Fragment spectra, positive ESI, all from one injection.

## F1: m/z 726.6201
strong (>30%): 236.148 [C10H22NO5+] 252.145 [C10H22NO6+] 488.390 [C27H54NO6+] 490.374 [C26H52NO7+] 723.145 724.143 724.612 726.622 [C43H84NO7+ (precursor)]
medium (5-30%): 429.089 431.085 474.380 [C26H52NO6+] 488.362 [C26H50NO7+] 489.401 722.523
Call: Likely formula C43H83NO7 ([M+H]+, ion C43H84NO7+). This scan alone may not settle the call. (p = 0.73). RT = 708 s

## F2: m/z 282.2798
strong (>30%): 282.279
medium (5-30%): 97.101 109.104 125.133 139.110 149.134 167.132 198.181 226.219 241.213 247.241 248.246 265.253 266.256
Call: Probably FA 18:1 amide, C18H35NO, as [M+H]+. RT = 558 s

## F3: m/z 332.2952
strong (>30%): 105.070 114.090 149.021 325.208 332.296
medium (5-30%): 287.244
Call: The ion is C22H38NO+. This scan alone may not settle the call. RT = 586 s

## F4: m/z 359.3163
strong (>30%): 267.268 [C18H35O+] 341.304 [C21H41O3+]
medium (5-30%): 123.115 [C9H15+] 155.182 169.196 [C12H25+] 249.258 [C18H33+] 268.269 269.280 285.277 [C18H37O2+] 286.282 342.308 343.313
weak (<5%): 109.100 [C8H13+] 153.164 [C11H21+]
Call: Tentatively the lipid MG 18:0 (C21H42O4, [M+H]+). This scan alone may not settle the call. (p = 0.61). RT = 628 s

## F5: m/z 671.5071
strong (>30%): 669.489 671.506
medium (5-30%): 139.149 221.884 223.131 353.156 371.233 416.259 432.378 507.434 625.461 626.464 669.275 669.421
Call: The ion is C36H72NaO9+. Another ion of the same compound would help confirm this. RT = 555 s

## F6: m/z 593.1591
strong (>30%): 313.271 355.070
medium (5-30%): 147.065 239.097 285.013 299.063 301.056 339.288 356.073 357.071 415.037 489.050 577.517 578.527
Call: Reads as siloxane background ion. This scan alone may not settle the call. (p = 0.93). RT = 655 s

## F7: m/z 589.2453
strong (>30%): 533.254 [C33H33N4O3+] 587.229 589.246 [C35H33N4O5+ (precursor)]
medium (5-30%): 455.223 457.237 461.231 483.217 484.222 485.233 486.238 511.215 [C33H27N4O2+] 513.226 [C33H29N4O2+] 529.225 [C33H29N4O3+] 545.256 [C34H33N4O3+]
Call: Likely formula C35H32N4O5 ([M+H]+, ion C35H33N4O5+). Class: Tetrapyrroles and derivatives. (p = 0.93). RT = 615 s.
Possible structures for C35H32N4O5 [M+H]+ (probability): C=Cc1c(C)c2cc3nc(c4c5[nH]c(cc6nc(cc1[nH]2)C(C)=C6CC)c(C)c5C(=O)C4C(=O)OC)C(C=CC(=O)O)=C3C: 39% | other: 61%

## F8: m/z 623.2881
strong (>30%): 310.310 545.254 [C34H33N4O3+] 623.287 [C36H39N4O6+ (precursor)]
medium (5-30%): 311.313 339.288 499.215 [C31H31O6+] 535.266 [C33H35N4O3+] 546.258 573.248 [C35H33N4O4+] 574.251 603.535 605.270 [C36H37N4O5+] 606.277 621.542
Call: Likely formula C36H38N4O6 ([M+H]+, ion C36H39N4O6+). This scan alone may not settle the call. (p = 0.86). RT = 638 s

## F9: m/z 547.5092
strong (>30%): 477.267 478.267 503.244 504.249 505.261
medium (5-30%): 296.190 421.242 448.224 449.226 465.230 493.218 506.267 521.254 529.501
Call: Tentative composition C36H67O3+. Another ion of the same compound would help confirm this. Some main peaks are unassigned, so the spectrum may be mixed. RT = 618 s

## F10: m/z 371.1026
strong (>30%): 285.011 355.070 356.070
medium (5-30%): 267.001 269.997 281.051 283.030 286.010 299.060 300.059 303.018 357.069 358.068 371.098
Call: Reads as siloxane background ion. (p = 0.95). RT = 603 s

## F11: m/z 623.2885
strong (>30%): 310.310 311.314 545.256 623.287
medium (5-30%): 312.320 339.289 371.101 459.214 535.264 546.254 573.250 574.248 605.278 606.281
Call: Tentative composition C36H39N4O6+. This scan alone may not settle the call. RT = 639 s

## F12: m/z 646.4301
strong (>30%): 646.431 [C35H61NNaO8+ (precursor)]
medium (5-30%): 177.089 [C9H14NaO2+] 216.137 217.147 234.149 235.129 [C12H20NaO3+] 244.135 [C15H18NO2+] 262.144 280.154 474.281 [C25H41NNaO6+] 534.305 [C27H45NNaO8+] 586.407 [C33H57NNaO6+] 643.452 644.416
Call: Tentative composition C35H61NNaO8+. This scan alone may not settle the call. (p = 0.72). RT = 675 s

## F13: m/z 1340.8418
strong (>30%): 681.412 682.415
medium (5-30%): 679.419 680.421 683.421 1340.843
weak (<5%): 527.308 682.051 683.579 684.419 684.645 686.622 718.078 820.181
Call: Tentative composition C84H116NaO12+. What was isolated is the M+1 isotope of that ion. RT = 573 s

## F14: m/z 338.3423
strong (>30%): 256.264 [C16H34NO+] 338.343 [C22H44NO+ (precursor)]
medium (5-30%): 257.266 336.325
weak (<5%): 130.023 181.165 258.269
Call: Likely N-cyclohexylhexadecanamide, CCCCCCCCCCCCCCCC(=O)NC1CCCCC1 or a close isomer (C22H43NO, [M+H]+). Class: Fatty Acyls. (p = 0.71). RT = 668 s.
Possible structures for C22H43NO [M+H]+ (probability): N-cyclohexylhexadecanamide, CCCCCCCCCCCCCCCC(=O)NC1CCCCC1: 71% | other: 29%

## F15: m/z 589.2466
strong (>30%): 589.245 [C35H33N4O5+ (precursor)]
medium (5-30%): 296.294 457.238 458.245 [C33H32NO+] 483.216 484.223 485.233 486.239 513.228 [C33H29N4O2+] 514.231 529.223 [C33H29N4O3+] 530.225 545.254 [C34H33N4O3+] 587.229
Call: Likely formula C35H32N4O5 ([M+H]+, ion C35H33N4O5+). Class: Tetrapyrroles and derivatives. This scan alone may not settle the call. (p = 0.87). RT = 610 s.
Possible structures for C35H32N4O5 [M+H]+ (probability): C=Cc1c(C)c2cc3nc(c4c5[nH]c(cc6nc(cc1[nH]2)C(C)=C6CC)c(C)c5C(=O)C4C(=O)OC)C(C=CC(=O)O)=C3C: 31% | other: 69%

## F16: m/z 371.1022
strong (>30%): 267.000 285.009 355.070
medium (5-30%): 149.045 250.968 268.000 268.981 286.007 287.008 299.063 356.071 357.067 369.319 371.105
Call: Reads as siloxane background ion. (p = 0.95). RT = 706 s

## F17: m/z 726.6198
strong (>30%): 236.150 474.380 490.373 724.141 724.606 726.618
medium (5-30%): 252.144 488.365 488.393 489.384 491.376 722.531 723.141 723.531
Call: Tentative composition C43H84NO7+. This scan alone may not settle the call. RT = 707 s

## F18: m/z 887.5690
strong (>30%): 609.269 [C35H37N4O6+] 887.564 [C55H75N4O6+ (precursor)]
medium (5-30%): 550.254 [C35H36NO5+] 559.236 [C34H31N4O4+] 575.268 [C35H35N4O4+] 576.260 591.256 592.266 [C37H38NO6+] 593.276 [C35H37N4O5+] 607.291 [C36H39N4O5+] 608.262 610.282 870.562 885.571
Call: Tentative composition C55H75N4O6+. (p = 0.53). RT = 658 s.
Possible structures for C55H74N4O6 [M+H]+ (probability): Bacteriochlorophyll B, CC=C1c2cc3[nH]c4c(c3C)C(=O)C(C(=O)OC)c4c3nc(cc4[nH]c(cc(n2)C1C)c(C(C)=O)c4C)C(C)C3CCC(=O)OCC=C(C)CCCC(C)CCCC(C)CCCC(C)C: 14% | C=Cc1c2[nH]c(c1C)C=C1NC(=C3c4[nH]c(c(C)c4C(=O)C3C(=O)OC)C=c3[nH]c(c(C=O)c3CC)=C2)C(CCC(=O)OCC=C(C)CCCC(C)CCCC(C)CCCC(C)C)C1C: 7% | C=Cc1c(=CO)c2cc3nc(c4c5nc(cc6[nH]c(cc1[nH]2)c(C)c6CC)=C(C)C5=C(O)C4C(=O)OC)C(CCC(=O)OCC=C(C)CCCC(C)CCCC(C)CCCC(C)C)C3C: 3% | other: 76%

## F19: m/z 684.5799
strong (>30%): 236.150 [C10H22NO5+] 474.374 [C26H52NO6+] 684.578 [C40H78NO7+ (precursor)]
medium (5-30%): 218.141 [C10H20NO4+] 237.149 [C14H21O3+] 302.707 387.258 403.287 446.348 [C24H48NO6+] 456.370 [C26H50NO5+] 475.382 476.381 491.192 681.580
Call: Tentative composition C40H78NO7+. RT = 630 s

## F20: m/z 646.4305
strong (>30%): 646.429 [C35H61NNaO8+ (precursor)]
medium (5-30%): 177.087 [C9H14NaO2+] 193.119 [C10H18NaO2+] 216.137 234.146 262.145 [C15H20NO3+] 280.156 [C15H22NO4+] 474.280 [C25H41NNaO6+] 526.392 559.271 586.407 [C33H57NNaO6+] 587.407 643.461 644.408
Call: Tentative composition C35H61NNaO8+. This scan alone may not settle the call. (p = 0.73). RT = 676 s

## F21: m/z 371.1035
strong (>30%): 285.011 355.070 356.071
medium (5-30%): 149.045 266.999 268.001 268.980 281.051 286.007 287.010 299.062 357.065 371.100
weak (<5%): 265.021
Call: Reads as siloxane background ion. (p = 0.95). RT = 662 s

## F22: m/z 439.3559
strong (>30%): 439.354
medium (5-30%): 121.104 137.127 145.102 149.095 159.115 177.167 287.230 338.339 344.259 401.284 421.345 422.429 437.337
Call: Tentative composition C30H47O2+. RT = 668 s

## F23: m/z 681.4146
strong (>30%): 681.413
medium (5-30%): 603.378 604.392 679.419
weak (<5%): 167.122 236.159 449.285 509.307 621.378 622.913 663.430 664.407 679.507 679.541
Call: The ion is C42H58NaO6+. Class: Prenol lipids. Another ion of the same compound would help confirm this. (p = 0.98). RT = 573 s

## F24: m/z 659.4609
strong (>30%): 659.462 [C36H64N2NaO7+ (precursor)]
medium (5-30%): 177.162 223.143 252.116 334.130 375.188 [C18H28N2NaO5+] 381.274 487.317 [C26H44N2NaO5+] 547.328 599.434 656.616 657.460 657.518 657.610
Call: Tentative composition C36H64N2NaO7+. This spectrum alone may not be enough to confirm it. (p = 0.61). RT = 698 s

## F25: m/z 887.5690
strong (>30%): 248.129 [C14H18NO3+] 266.139 [C14H20NO4+] 378.266 [C22H36NO4+] 490.385 609.272 [C35H37N4O6+] 885.556 887.568 [C55H75N4O6+ (precursor)]
medium (5-30%): 202.123 [C13H16NO+] 249.128 [C18H17O+] 267.141 379.266 549.247 [C33H33N4O4+] 550.411 610.270
Call: Likely formula C55H74N4O6 ([M+H]+, ion C55H75N4O6+). Class: Tetrapyrroles and derivatives. (p = 0.75). RT = 689 s.
Possible structures for C55H74N4O6 [M+H]+ (probability): Bacteriochlorophyll B, CC=C1c2cc3[nH]c4c(c3C)C(=O)C(C(=O)OC)c4c3nc(cc4[nH]c(cc(n2)C1C)c(C(C)=O)c4C)C(C)C3CCC(=O)OCC=C(C)CCCC(C)CCCC(C)CCCC(C)C: 8% | C=Cc1c2[nH]c(c1C)C=C1NC(=C3c4[nH]c(c(C)c4C(=O)C3C(=O)OC)C=c3[nH]c(c(C=O)c3CC)=C2)C(CCC(=O)OCC=C(C)CCCC(C)CCCC(C)CCCC(C)C)C1C: 5% | other: 87%

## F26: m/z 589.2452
strong (>30%): 589.245 [C35H33N4O5+ (precursor)]
medium (5-30%): 296.296 457.242 484.225 485.233 486.237 513.227 [C33H29N4O2+] 514.233 529.219 [C33H29N4O3+] 530.225 545.254 [C34H33N4O3+] 546.257 587.231
weak (<5%): 501.221 [C33H29N2O3+]
Call: Likely formula C35H32N4O5 ([M+H]+, ion C35H33N4O5+). Class: Tetrapyrroles and derivatives. This scan alone may not settle the call. (p = 0.87). RT = 610 s.
Possible structures for C35H32N4O5 [M+H]+ (probability): C=Cc1c(C)c2cc3nc(c4c5[nH]c(cc6nc(cc1[nH]2)C(C)=C6CC)c(C)c5C(=O)C4C(=O)OC)C(C=CC(=O)O)=C3C: 31% | other: 69%

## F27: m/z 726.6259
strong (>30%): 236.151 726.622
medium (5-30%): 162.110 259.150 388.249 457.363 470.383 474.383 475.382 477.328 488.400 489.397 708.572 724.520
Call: Tentative composition C43H84NO7+. RT = 676 s

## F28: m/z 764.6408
strong (>30%): 500.396 [C28H54NO6+] 764.640 [C46H86NO7+ (precursor)]
medium (5-30%): 147.066 [C6H11O4+] 162.108 236.149 [C10H22NO5+] 237.151 482.383 [C28H52NO5+] 483.394 501.394 703.451 760.588 761.678 762.639 762.672
Call: Tentative composition C46H86NO7+. (p = 0.61). RT = 658 s

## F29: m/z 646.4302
strong (>30%): 644.410 646.430 [C35H61NNaO8+ (precursor)]
medium (5-30%): 159.079 166.136 177.087 [C9H14NaO2+] 188.145 [C13H18N+] 207.138 234.150 [C14H20NO2+] 256.136 [C16H18NO2+] 262.144 472.266 [C25H39NNaO6+] 534.302 [C27H45NNaO8+] 584.388 585.383 [C33H54NaO7+]
Call: Tentative composition C35H61NNaO8+. This scan alone may not settle the call. (p = 0.68). RT = 665 s

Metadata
Species: Cyanobacteria
Mass spectrometer: maXis
Preparation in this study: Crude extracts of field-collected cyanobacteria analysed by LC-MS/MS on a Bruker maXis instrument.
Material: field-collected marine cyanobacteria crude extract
Method: maXis LC-MS/MS
Data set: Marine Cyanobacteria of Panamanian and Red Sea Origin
